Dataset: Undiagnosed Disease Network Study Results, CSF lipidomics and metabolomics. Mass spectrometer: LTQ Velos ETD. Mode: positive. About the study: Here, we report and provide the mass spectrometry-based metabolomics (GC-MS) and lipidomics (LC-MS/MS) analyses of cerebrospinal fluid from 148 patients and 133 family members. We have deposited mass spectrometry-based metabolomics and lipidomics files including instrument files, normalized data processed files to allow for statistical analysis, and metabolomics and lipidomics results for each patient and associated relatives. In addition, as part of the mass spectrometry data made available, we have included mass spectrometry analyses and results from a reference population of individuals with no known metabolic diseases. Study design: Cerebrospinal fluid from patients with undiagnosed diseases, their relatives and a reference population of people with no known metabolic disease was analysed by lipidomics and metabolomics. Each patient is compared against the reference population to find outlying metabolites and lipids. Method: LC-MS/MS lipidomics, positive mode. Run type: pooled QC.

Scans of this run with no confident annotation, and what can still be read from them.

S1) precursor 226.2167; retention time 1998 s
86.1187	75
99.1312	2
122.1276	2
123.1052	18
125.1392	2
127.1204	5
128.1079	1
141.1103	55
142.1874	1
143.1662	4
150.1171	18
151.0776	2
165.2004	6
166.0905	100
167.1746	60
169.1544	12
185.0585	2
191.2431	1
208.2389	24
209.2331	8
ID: Best ion formula, uncertain: C14H28NO+. This scan alone may not settle the call. Some main peaks are unassigned, so the spectrum may be mixed.

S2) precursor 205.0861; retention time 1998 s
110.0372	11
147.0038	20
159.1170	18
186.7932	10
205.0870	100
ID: Best ion formula, uncertain: C12H13O3+. This scan alone may not settle the call.

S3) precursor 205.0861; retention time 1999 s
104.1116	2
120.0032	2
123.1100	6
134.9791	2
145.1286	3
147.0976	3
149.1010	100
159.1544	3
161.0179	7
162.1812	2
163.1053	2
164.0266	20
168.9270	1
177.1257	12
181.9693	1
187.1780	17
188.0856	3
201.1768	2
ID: Best ion formula, uncertain: C12H13O3+. This scan alone may not settle the call. Some main peaks are unassigned, so the spectrum may be mixed.

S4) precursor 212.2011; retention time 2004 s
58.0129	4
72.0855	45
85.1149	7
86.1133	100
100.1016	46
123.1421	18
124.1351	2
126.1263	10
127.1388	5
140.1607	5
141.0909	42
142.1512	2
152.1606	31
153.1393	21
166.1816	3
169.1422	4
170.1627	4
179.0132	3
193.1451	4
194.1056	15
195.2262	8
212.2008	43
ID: Best ion formula, uncertain: C13H26NO+. Some main peaks are unassigned, so the spectrum may be mixed.

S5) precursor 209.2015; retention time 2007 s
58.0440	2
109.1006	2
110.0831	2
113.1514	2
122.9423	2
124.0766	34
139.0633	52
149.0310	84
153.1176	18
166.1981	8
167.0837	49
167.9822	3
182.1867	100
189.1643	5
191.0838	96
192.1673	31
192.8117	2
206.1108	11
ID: Best ion formula, uncertain: C13H25N2+. This scan alone may not settle the call.

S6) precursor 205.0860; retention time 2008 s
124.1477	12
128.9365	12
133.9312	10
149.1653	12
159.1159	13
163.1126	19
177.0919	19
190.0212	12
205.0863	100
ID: Best ion formula, uncertain: C12H13O3+.

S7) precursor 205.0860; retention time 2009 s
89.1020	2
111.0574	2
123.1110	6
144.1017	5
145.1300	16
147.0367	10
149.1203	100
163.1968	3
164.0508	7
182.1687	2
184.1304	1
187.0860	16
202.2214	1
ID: The ion is C12H13O3+. This scan alone may not settle the call. Some main peaks are unassigned, so the spectrum may be mixed.

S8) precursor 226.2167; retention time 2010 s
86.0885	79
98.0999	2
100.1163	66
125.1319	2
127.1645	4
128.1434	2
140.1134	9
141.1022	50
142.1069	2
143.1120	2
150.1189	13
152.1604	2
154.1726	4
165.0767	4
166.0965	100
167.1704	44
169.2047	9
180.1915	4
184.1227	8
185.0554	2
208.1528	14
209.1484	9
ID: Best ion formula, uncertain: C14H28NO+. This scan alone may not settle the call. Some main peaks are unassigned, so the spectrum may be mixed.
